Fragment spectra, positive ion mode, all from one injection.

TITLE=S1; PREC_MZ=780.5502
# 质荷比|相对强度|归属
184.074|999|
780.549|170|C42H80NNaO8P+ precursor
146.984|114|
721.475|99|C39H71NaO8P+ (C3H9N lost)
723.492|99|C39H73NaO8P+ (C3H7N lost)
597.481|92|
599.497|70|
722.483|47|C38H70NNaO8P+ (C4H10 lost)
575.500|45|
598.485|29|
600.501|29|
724.497|25|
577.514|23|
Result: Ion formula probably C42H80NNaO8P+. Class: Glycerophospholipids. Confidence 0.62. Observed at 653 s.

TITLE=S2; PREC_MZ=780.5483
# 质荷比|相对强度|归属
184.074|999|
146.983|159|C2H5NaO4P+
780.547|101|C42H80NNaO8P+ precursor
597.480|100|
723.487|78|
721.475|74|C39H71NaO8P+ (C3H9N lost)
599.494|73|
577.517|41|
575.499|39|
598.486|34|
722.475|31|
724.495|27|
576.504|21|
185.074|20|
Result: Ion formula probably C42H80NNaO8P+. Class: Glycerophospholipids. Confidence 0.62. Observed at 660 s.

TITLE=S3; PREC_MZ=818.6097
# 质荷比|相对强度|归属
184.075|999|
146.983|116|C4H4O4P+
759.531|79|C45H76O7P+ (C3H9N lost)
760.543|61|
185.080|51|
816.596|50|
758.524|46|
757.527|40|
86.102|34|
814.561|33|
755.488|31|
775.543|29|
814.635|28|
186.083|26|
815.624|24|
761.525|21|
Result: Likely formula C48H84NO7P ([M+H]+, ion C48H85NO7P+). Class: Glycerophospholipids. This scan alone may not settle the call. Confidence 0.74. Observed at 667 s.

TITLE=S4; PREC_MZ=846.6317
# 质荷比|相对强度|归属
184.075|999|
785.562|132|
185.080|122|
146.984|107|C4H4O4P+
844.619|99|
783.529|78|
790.570|60|C46H81NO7P+ (C4H8 lost)
445.139|49|
646.644|47|
721.464|44|
844.053|43|
639.564|42|
810.722|42|
722.497|39|
627.539|38|
787.585|38|
782.595|36|
788.554|36|
780.526|36|
564.420|35|
784.606|34|
265.142|32|
843.614|31|
786.557|31|
218.053|30|
425.295|30|
836.634|30|
791.601|30|
Result: A weak lead: PC O-42:7, C50H88NO7P, [M+H]+. This scan alone may not settle the call. Confidence 0.68. Observed at 667 s.

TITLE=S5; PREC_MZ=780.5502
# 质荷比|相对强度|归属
184.074|999|
780.552|171|C42H80NNaO8P+ precursor
146.983|147|
721.472|143|
597.487|123|
723.492|102|C39H73NaO8P+ (C3H7N lost)
599.498|65|
722.477|54|
575.503|48|
598.483|38|
577.513|37|
361.271|32|
724.500|25|
185.078|24|
Result: Ion formula probably C42H80NNaO8P+. Class: Glycerophospholipids. Confidence 0.62. Observed at 670 s.

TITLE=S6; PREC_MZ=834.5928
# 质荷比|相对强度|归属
184.074|999|
834.596|587|C48H85NO8P+ precursor
651.529|361|
361.271|301|
146.984|293|C4H4O4P+
775.520|216|
776.539|194|
652.539|95|
123.122|81|
777.536|73|
95.093|72|
832.580|66|
185.073|63|
115.967|57|
653.543|57|
86.098|54|C5H12N+
117.092|54|C6H13O2+
87.100|54|
830.558|53|
831.728|50|
184.187|49|
362.266|49|
493.265|49|
652.608|49|C44H78NO2+
635.537|48|
655.564|47|
474.357|45|
832.719|45|
Result: Likely formula C48H84NO8P ([M+H]+, ion C48H85NO8P+). Class: Glycerophospholipids. This scan alone may not settle the call. Confidence 0.77. Observed at 671 s.

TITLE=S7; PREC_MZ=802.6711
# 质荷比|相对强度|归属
184.074|999|
747.494|323|
623.500|306|C34H72O7P+
146.985|204|C4H4O4P+
601.523|117|
164.009|84|
185.076|78|
800.567|56|
748.495|51|
802.659|48|
623.653|41|C45H83+
758.498|41|
149.139|37|
86.099|36|
798.626|35|
799.531|35|
799.644|30|
757.517|30|
782.580|30|
135.114|28|
745.473|28|
387.281|27|
193.213|27|
97.066|26|
147.989|26|
759.537|26|
363.290|26|
800.679|26|
Result: Ion formula probably C46H93NO7P+. Class: Glycerophospholipids. This scan alone may not settle the call. Confidence 0.72. Observed at 673 s.

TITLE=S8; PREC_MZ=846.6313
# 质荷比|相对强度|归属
184.074|999|
787.568|137|C47H80O7P+ (C3H9N lost)
846.637|123|C50H89NO7P+ precursor
460.238|92|
785.525|75|
785.567|74|
86.113|69|
844.614|68|
155.184|67|
786.556|62|
788.615|60|
464.295|59|
162.955|54|
146.979|52|
263.144|50|
475.387|49|
709.598|47|
640.566|47|
101.074|45|
781.638|44|
639.564|43|
250.099|42|
641.595|42|C43H77O3+
781.579|41|
791.601|41|C47H84O7P+ (C3H5N lost)
844.560|40|
Result: A weak lead: PC O-42:7, C50H88NO7P, [M+H]+. This scan alone may not settle the call. Confidence 0.67. Observed at 673 s.

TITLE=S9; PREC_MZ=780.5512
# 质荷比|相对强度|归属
184.075|999|
146.984|221|
780.550|126|C42H80NNaO8P+ precursor
597.486|126|
721.479|116|C39H71NaO8P+ (C3H9N lost)
599.498|99|
723.492|72|C39H73NaO8P+ (C3H7N lost)
575.501|61|
722.479|53|C38H70NNaO8P+ (C4H10 lost)
577.520|43|
600.505|39|
598.488|33|
125.002|26|
724.491|23|
Result: Ion formula probably C42H80NNaO8P+. Class: Glycerophospholipids. Confidence 0.62. Observed at 674 s.

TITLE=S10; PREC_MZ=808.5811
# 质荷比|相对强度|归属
184.075|999|
146.984|484|C4H4O4P+
808.580|408|C46H83NO8P+ precursor
806.567|390|
625.515|317|
747.495|254|
623.499|245|C34H72O7P+
749.505|211|
748.497|128|
624.502|112|
603.531|97|
750.509|96|
626.519|87|
86.099|81|
601.518|76|
627.531|76|
164.992|62|
751.523|60|C43H76O8P+ (C3H7N lost)
602.521|48|C38H68NO4+
604.534|43|
467.249|35|
605.545|32|
468.253|29|
628.536|22|
361.267|22|
Result: Likely formula C46H82NO8P ([M+H]+, ion C46H83NO8P+). Class: Glycerophospholipids. Confidence 0.83. Observed at 677 s.

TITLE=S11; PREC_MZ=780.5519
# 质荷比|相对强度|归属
184.074|999|
780.552|149|C42H80NNaO8P+ precursor
721.474|138|C39H71NaO8P+ (C3H9N lost)
146.984|132|
597.482|122|
723.493|87|C39H73NaO8P+ (C3H7N lost)
599.499|83|
575.506|38|
722.483|35|
361.276|28|
724.492|26|
598.488|24|
185.077|21|
337.274|21|
Result: Ion formula probably C42H80NNaO8P+. Class: Glycerophospholipids. Confidence 0.62. Observed at 677 s.

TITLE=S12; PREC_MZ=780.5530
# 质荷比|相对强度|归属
184.075|999|
780.551|175|C42H80NNaO8P+ precursor
597.487|156|
146.984|130|
723.495|111|C39H73NaO8P+ (C3H7N lost)
721.480|104|C39H71NaO8P+ (C3H9N lost)
599.502|77|
575.499|57|
598.494|48|
724.498|39|
577.516|37|
722.480|36|
361.267|36|
337.276|31|
185.077|31|
576.511|28|
86.100|26|
600.514|26|
125.002|20|
Result: Ion formula probably C42H80NNaO8P+. Class: Glycerophospholipids. Confidence 0.62. Observed at 678 s.

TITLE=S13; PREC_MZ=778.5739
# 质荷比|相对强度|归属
184.074|999|
146.983|763|
721.480|670|
361.275|593|C23H37O3+
597.488|569|
723.497|291|
722.478|290|
599.496|239|
598.492|198|
164.010|184|C4H7NO4P+
575.502|150|
387.290|139|C25H39O3+
577.517|130|
86.100|125|
576.502|101|C36H66NO4+
362.284|93|
388.288|91|C24H38NO3+
185.083|86|C9H13O4+
269.224|84|
776.565|81|
385.274|81|
418.307|79|C22H45NO4P+
392.298|77|
186.079|70|
389.305|69|C25H41O3+
635.536|63|
197.114|56|
104.113|55|
Result: Likely formula C45H80NO7P ([M+H]+, ion C45H81NO7P+). Class: Glycerophospholipids. This scan alone may not settle the call. Confidence 0.72. Observed at 680 s.

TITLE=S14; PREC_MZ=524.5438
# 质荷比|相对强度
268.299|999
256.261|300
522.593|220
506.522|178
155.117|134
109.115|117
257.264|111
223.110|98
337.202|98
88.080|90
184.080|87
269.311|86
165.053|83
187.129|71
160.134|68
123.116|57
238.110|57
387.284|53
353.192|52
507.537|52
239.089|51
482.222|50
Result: The ion is C34H70NO2+. This scan alone may not settle the call. Observed at 681 s.

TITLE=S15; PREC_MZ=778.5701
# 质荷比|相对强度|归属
184.075|999|
146.982|932|
597.487|818|
721.478|758|
723.495|558|
361.272|450|C23H37O3+
598.486|350|
185.076|222|
599.488|211|
722.483|209|
387.288|206|C25H39O3+
575.500|189|
733.510|149|
577.513|137|
576.507|135|
635.540|130|
133.102|125|C10H13+
385.264|117|
724.508|113|
768.579|112|
776.544|101|
131.089|94|
389.304|85|C25H41O3+
164.014|84|
121.104|84|
269.230|81|C20H29+
164.994|79|
417.294|73|
Result: Ion formula probably C45H81NO7P+. Observed at 684 s.

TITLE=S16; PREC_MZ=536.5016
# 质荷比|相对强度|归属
262.253|999|C18H32N+
263.257|316|
280.270|243|
282.281|219|C18H36NO+
250.257|103|C17H32N+
251.258|72|
281.265|67|
299.301|54|
119.075|50|
254.265|44|
404.179|44|
533.432|42|
236.238|39|
518.534|37|
95.087|36|
262.303|35|
282.326|35|
519.491|33|
264.273|30|
Result: A weak lead: Cer 34:2;O2, C34H65NO3, [M+H]+. Confidence 0.53. Observed at 685 s.

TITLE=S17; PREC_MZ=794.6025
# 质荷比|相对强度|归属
184.074|999|
794.603|164|
735.526|123|
185.078|60|
736.529|46|
146.986|43|C4H4O4P+
589.556|42|
792.597|28|
655.556|21|
Result: A weak lead: PC O-38:5, C46H84NO7P, [M+H]+. This scan alone may not settle the call. Confidence 0.63. Observed at 686 s.

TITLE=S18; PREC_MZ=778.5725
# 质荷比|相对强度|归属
184.075|999|
146.985|736|C4H4O4P+
597.484|732|
721.474|645|
361.273|342|C23H37O3+
723.496|292|
599.500|214|
575.502|198|
722.484|188|
185.076|149|
635.536|136|
731.504|107|
164.009|106|
577.518|104|
387.289|103|C25H39O3+
776.567|102|
416.293|101|
385.269|94|
775.552|91|
120.969|85|C2H2O4P+
91.057|83|
598.502|82|
362.280|74|C19H41NO3P+
735.533|70|C43H76O7P+ (C2H5N lost)
337.271|70|
386.275|70|
733.511|70|
467.254|67|C25H40O6P+
Result: Ion formula probably C45H81NO7P+. This scan alone may not settle the call. Confidence 0.63. Observed at 691 s.

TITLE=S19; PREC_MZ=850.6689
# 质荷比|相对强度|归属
184.074|999|
355.075|196|
850.665|190|C50H93NO7P+ precursor
780.543|140|
848.640|129|
847.646|115|
791.588|113|
185.076|92|
782.558|85|
371.106|77|
368.356|70|C23H46NO2+
721.475|68|
597.485|66|
669.483|64|C38H70O7P+
724.478|60|
215.136|57|
238.081|56|
599.488|56|
359.019|56|
787.608|54|C48H84O6P+ (C2H9NO lost)
808.027|52|
184.129|51|
789.613|49|C48H86O6P+ (C2H7NO lost)
164.006|47|
802.412|45|
446.124|45|
406.303|43|
445.117|43|
Result: Likely formula C50H92NO7P ([M+H]+, ion C50H93NO7P+). Class: Glycerophospholipids. This scan alone may not settle the call. Confidence 0.90. Observed at 691 s.

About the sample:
Species: Homo sapiens
Mass spectrometer: maXis
Material: sputum
Clinical group: cystic fibrosis
Extract: ethyl acetate and methanol
Method: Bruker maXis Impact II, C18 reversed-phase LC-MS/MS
Data set: Longitudinal CF Sputum Samples
Repository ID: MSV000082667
